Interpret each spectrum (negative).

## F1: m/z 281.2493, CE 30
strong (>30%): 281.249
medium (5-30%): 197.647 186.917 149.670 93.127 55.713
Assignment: The ion is C18H33O2-. This scan alone may not settle the call. Retention 286 s.

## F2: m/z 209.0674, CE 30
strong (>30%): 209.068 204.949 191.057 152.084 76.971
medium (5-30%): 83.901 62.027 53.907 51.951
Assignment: Tentative composition C7H13O7-. This scan alone may not settle the call. Much of the strong signal is not assigned to this ion. The spectrum may be mixed. Retention 285 s.

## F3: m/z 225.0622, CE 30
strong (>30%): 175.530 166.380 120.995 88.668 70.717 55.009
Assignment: The ion is C7H13O8-. This scan alone may not settle the call. Much of the strong signal is not assigned to this ion. Retention 286 s.

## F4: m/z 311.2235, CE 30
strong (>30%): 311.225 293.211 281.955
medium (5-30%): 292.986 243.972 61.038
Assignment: Likely formula C18H32O4 ([M-H]-, ion C18H31O4-). Retention 283 s.

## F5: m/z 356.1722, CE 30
strong (>30%): 151.100 [C9H13NO-•] 108.091 105.080 61.989
Assignment: Tentative composition C17H26NO7-. Retention 282 s.

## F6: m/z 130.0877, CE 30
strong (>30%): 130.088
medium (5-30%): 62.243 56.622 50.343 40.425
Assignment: The ion is C6H12NO2-. This scan alone may not settle the call. Retention 283 s.

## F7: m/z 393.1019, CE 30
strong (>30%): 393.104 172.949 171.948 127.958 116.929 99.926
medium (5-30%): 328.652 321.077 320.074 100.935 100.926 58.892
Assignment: Reads as metal adduct ion. Retention 283 s.

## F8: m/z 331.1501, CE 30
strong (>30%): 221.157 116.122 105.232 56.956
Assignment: Tentative composition C17H26ClO4-. The selected precursor is its M+2 isotope peak. Retention 283 s.

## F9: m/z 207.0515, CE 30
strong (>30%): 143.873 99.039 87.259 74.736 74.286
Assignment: The ion is C7H11O7-. This scan alone may not settle the call. Much of the strong signal is not assigned to this ion. Retention 285 s.

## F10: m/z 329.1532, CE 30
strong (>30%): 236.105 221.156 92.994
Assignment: Tentative composition C17H26ClO4-. Retention 282 s.

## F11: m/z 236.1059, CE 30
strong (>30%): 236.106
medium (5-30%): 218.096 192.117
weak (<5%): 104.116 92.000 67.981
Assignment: Mass differences fit H2O to 218.096, CO2 to 192.117. Retention 282 s.

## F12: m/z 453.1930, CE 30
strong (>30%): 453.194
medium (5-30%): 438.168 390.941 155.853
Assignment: Likely formula C26H30O7 ([M-H]-, ion C26H29O7-). Retention 282 s.

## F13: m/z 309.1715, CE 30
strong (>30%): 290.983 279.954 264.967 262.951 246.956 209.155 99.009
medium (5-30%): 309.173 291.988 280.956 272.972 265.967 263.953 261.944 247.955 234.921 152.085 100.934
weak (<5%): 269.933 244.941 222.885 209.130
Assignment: Tentative composition C17H25O5-. This spectrum alone may not be enough to confirm it. Much of the strong signal is not assigned to this ion. The spectrum may be mixed. Retention 286 s.

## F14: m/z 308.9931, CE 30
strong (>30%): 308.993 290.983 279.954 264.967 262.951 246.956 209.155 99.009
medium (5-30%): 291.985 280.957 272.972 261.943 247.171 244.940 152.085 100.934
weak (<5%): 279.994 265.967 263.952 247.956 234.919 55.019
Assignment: Reads as inorganic or metal-containing ion. Retention 286 s.

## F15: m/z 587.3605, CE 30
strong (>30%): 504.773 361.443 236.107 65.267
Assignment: The ion is C34H51O8-. This ion alone may not settle the call. Much of the strong signal is not assigned to this ion. Retention 284 s.

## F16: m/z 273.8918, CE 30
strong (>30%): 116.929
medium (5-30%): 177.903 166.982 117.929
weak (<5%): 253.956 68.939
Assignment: Reads as inorganic or metal-containing ion. The spectrum may be mixed. Retention 285 s.

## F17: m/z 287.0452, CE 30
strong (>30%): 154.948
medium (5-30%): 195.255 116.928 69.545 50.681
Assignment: Reads as inorganic or metal-containing ion. This scan alone may not settle the call. Retention 285 s.

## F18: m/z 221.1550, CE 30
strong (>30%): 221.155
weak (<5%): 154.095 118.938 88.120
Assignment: Tentative composition C14H21O2-. May be an in-source fragment. Retention 282 s.

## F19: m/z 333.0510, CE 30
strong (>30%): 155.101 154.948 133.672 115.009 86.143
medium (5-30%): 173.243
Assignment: Reads as inorganic or metal-containing ion. This scan alone may not settle the call. Retention 284 s.

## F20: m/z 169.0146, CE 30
strong (>30%): 169.015 [precursor] 125.025 [C6H5O3- (CO2 lost)]
medium (5-30%): 123.984 84.465 61.747 61.160 52.606
Assignment: Likely formula C7H6O5 ([M-H]-, ion C7H5O5-). This scan alone may not settle the call. Retention 285 s.
Chance of each structure for C7H6O5 [M-H]-: Phloroglucinol carboxylic acid, O=C(O)c1c(O)cc(O)cc1O 0.30; Gallic acid, O=C(O)c1cc(O)c(O)c(O)c1 0.09; 2-methyl-4,6-dioxopyran-3-carboxylic acid, CC1=C(C(=O)O)C(=O)CC(=O)O1 0.03; not listed 0.58

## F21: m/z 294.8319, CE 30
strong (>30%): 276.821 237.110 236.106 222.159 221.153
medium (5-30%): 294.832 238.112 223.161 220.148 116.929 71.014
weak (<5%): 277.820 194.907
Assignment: Reads as inorganic or metal-containing ion. This scan alone may not settle the call. The spectrum may be mixed. Retention 282 s.

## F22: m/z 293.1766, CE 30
strong (>30%): 236.106 [C13H16O4-•] 221.155 [C14H21O2- (C3H4O2 lost)] 220.148 [C14H20O2-•]
medium (5-30%): 237.110 71.014 [C3H3O2-]
weak (<5%): 222.159
Assignment: Tentatively CC(C)(C)C1=CC(O)(CCC(=O)O)C=C(C(C)(C)C)C1=O or a related isomer (C17H26O4, [M-H]-). Likely class: Prenol lipids. Retention 283 s.
Chance of each structure for C17H26O4 [M-H]-: CC(C)(C)C1=CC(O)(CCC(=O)O)C=C(C(C)(C)C)C1=O 0.34; 2-(3,5-ditert-butyl-4-hydroxyphenoxy)propanoic acid, CC(Oc1cc(C(C)(C)C)c(O)c(C(C)(C)C)c1)C(=O)O 0.10; not listed 0.56

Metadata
Organism: Chryseobacterium timonianum
Acquired on: Thermo Orbitrap Exploris 120
Run details: treatment: psychrophilic isolate inoculated, 6.5 C for 10 days; group: psychrophile; method: negative ion mode; material: sterilized milk culture; strain: isolate C5; chromatography: Reversed phase; ACQUITY UPLC HSS T3 (150 x 2.1mm,1.8um)
Dataset: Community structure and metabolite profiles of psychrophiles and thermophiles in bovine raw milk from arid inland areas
